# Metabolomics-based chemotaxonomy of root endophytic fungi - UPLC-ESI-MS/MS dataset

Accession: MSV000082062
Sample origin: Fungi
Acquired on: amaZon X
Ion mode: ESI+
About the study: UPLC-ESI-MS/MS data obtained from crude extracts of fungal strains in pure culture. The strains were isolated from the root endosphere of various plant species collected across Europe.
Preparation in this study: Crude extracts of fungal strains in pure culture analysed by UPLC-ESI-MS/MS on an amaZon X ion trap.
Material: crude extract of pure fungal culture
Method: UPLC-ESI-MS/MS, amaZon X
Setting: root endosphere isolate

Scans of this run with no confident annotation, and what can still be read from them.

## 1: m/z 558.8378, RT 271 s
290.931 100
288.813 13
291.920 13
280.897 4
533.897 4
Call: Likely inorganic or metal-containing ion.

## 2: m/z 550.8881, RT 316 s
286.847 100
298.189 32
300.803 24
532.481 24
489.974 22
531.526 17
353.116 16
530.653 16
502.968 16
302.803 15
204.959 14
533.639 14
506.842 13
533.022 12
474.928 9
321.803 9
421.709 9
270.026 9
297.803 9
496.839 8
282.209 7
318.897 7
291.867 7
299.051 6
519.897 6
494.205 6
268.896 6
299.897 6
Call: Likely inorganic or metal-containing ion.

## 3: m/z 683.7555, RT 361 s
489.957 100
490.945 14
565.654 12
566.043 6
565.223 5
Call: Likely inorganic or metal-containing ion.

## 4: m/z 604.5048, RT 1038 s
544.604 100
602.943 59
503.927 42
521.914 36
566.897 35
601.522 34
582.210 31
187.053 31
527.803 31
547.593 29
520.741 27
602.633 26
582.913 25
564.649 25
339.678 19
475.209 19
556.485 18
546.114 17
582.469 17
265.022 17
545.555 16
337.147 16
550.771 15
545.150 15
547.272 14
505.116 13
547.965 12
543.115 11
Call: Likely inorganic or metal-containing ion.

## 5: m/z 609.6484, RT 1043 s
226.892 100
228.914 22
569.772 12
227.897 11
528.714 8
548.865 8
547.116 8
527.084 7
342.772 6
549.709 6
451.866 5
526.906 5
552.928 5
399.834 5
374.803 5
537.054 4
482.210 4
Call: Likely inorganic or metal-containing ion.
